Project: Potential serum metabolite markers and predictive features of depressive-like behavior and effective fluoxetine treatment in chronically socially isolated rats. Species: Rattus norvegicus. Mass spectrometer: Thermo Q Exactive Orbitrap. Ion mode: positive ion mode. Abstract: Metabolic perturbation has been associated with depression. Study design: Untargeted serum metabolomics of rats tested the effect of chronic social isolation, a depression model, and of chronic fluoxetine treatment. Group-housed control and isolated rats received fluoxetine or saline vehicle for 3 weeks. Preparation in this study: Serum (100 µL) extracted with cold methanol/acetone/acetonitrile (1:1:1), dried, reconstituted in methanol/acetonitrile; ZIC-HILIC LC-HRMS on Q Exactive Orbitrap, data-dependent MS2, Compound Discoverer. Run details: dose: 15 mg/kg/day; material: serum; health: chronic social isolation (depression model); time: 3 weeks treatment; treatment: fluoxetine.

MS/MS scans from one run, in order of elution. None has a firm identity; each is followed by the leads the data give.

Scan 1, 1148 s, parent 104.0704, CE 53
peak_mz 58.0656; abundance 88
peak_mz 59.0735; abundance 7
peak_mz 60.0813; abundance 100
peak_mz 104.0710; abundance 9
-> C4H10NO2+; most likely C4H9NO2 as [M+H]+. No structure assigned. Estimated probability 0.74. The spectrum may be mixed.
Peak assignments: m/z 104.0710 precursor; m/z 60.0813 C3H10N+; m/z 58.0656 C3H8N+

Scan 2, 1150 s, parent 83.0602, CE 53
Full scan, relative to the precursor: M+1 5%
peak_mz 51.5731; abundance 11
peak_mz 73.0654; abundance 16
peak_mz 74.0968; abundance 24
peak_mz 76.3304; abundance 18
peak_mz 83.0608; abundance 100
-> Composition C4H7N2+; not identified further. A better scan would help confirm this.

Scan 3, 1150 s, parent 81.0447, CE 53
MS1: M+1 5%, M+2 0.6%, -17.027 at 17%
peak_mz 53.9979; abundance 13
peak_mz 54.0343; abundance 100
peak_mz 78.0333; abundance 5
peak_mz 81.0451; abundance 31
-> C4H5N2+; most likely C4H4N2 as [M+H]+. No structure assigned. Estimated probability 0.77.
Peak assignments: m/z 81.0451 precursor; m/z 54.0343 C3H4N+
Possible structures for C4H4N2 [M+H]+ (probability): Pyrimidine, c1cncnc1 0.37; Pyrazine, c1cnccn1 0.27; Pyridazine, c1ccnnc1 0.09; none of these 0.27

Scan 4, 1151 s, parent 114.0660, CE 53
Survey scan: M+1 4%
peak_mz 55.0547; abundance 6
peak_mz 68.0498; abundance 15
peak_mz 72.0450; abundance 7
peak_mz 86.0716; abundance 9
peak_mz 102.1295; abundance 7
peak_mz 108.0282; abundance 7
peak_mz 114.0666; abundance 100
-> C4H8N3O+; most likely C4H7N3O as [M+H]+. No structure assigned.

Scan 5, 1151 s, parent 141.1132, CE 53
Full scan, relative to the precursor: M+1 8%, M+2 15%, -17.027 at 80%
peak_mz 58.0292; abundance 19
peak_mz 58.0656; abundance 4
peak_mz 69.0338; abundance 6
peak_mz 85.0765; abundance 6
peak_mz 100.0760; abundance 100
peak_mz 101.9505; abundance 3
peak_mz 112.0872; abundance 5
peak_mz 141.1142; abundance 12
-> Composition C6H13N4+; not identified further. Much of the strong signal is not assigned to this ion.

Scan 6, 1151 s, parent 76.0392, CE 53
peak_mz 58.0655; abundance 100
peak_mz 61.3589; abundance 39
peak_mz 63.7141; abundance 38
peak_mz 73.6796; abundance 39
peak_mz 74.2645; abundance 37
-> Best ion formula, uncertain: C2H6NO2+. A better scan would help confirm this. Much of the strong signal is not assigned to this ion.

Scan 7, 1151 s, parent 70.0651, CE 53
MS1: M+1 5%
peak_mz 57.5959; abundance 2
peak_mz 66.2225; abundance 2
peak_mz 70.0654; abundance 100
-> Best ion formula, uncertain: C4H8N+. May be an in-source fragment.

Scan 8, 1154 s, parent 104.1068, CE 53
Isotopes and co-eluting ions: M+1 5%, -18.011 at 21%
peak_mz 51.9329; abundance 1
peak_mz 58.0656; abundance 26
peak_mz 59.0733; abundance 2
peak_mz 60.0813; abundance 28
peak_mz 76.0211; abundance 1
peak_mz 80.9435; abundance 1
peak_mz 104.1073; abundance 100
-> [M]+ of C5H14NO; best candidate, uncertain: Choline, C[N+](C)(C)CCO. Class: Organonitrogen compounds. Estimated probability 0.59.
Peak assignments: m/z 104.1073 precursor; m/z 60.0813 C3H10N+; m/z 58.0656 C3H8N+
Possible structures for C5H14NO [M]+ (probability): Choline, C[N+](C)(C)CCO 0.59; none of these 0.41

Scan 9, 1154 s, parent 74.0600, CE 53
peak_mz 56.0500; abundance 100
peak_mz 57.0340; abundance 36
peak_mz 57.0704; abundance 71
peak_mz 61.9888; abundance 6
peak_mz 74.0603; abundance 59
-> C3H8NO+; most likely C3H7NO as [M+H]+. No structure assigned. Estimated probability 0.90. The spectrum may be mixed.
Peak assignments: m/z 74.0603 precursor; m/z 57.0340 C3H5O+; m/z 56.0500 C3H6N+
Possible structures for C3H7NO [M+H]+ (probability): Aminoacetone, CC(=O)CN 0.51; none of these 0.49

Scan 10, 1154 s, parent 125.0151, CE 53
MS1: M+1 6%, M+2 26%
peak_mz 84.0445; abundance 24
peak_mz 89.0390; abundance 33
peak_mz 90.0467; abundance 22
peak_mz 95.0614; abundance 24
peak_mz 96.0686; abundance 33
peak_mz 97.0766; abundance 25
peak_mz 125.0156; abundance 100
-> Composition C7H6Cl+; not identified further. A better scan would help confirm this.

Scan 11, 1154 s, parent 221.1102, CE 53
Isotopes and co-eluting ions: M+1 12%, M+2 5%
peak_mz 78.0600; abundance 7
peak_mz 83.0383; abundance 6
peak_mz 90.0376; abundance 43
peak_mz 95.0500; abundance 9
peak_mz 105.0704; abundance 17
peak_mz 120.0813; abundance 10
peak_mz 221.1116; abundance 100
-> [M+H]+ of C12H16N2S; best candidate, uncertain: Xylazine, Cc1cccc(C)c1NC1=NCCCS1. Class: Benzene and substituted derivatives. Estimated probability 0.64.
Peak assignments: m/z 221.1116 precursor; m/z 120.0813 C8H10N+; m/z 105.0704 C8H9+; m/z 90.0376 C3H8NS+
Possible structures for C12H16N2S [M+H]+ (probability): Xylazine, Cc1cccc(C)c1NC1=NCCCS1 0.64; none of these 0.36

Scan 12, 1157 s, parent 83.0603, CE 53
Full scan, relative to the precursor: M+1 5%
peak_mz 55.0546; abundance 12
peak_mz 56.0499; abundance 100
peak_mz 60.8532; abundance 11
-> C4H7N2+; most likely C4H6N2 as [M+H]+. No structure assigned. Class: Azoles. A better scan would help confirm this. Estimated probability 0.90.
Peak assignments: m/z 56.0499 C3H6N+
Possible structures for C4H6N2 [M+H]+ (probability): Fomepizole, Cc1cn[nH]c1 0.47; 4-methylimidazole, Cc1cnc[nH]1 0.05; N-methylpyrazole, Cn1cccn1 0.03; none of these 0.45

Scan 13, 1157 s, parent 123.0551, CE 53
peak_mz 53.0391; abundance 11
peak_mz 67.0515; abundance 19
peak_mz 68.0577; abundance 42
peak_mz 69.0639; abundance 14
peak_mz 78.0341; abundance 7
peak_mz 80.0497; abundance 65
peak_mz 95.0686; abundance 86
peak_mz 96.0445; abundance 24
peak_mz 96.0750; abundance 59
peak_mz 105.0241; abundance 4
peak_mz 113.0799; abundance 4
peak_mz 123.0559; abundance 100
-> Composition C6H7N2O+; not identified further. The spectrum may be mixed.

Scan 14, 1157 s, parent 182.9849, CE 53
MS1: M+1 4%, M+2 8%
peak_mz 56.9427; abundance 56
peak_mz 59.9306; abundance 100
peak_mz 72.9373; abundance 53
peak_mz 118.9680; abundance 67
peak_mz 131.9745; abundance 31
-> Likely inorganic or metal-containing ion. Estimated probability 0.80.

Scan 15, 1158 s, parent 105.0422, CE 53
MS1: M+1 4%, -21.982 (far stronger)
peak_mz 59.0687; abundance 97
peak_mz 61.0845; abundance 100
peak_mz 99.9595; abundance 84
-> Best ion formula, uncertain: C4H6N2Na+. Another ion of the same compound would help confirm this.

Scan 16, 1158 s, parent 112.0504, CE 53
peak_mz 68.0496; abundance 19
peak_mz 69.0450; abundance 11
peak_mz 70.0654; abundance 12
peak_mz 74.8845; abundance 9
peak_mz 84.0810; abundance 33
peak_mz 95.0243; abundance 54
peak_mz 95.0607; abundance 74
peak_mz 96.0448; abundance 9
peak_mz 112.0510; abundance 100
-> Composition C4H6N3O+; not identified further. The spectrum may be mixed.
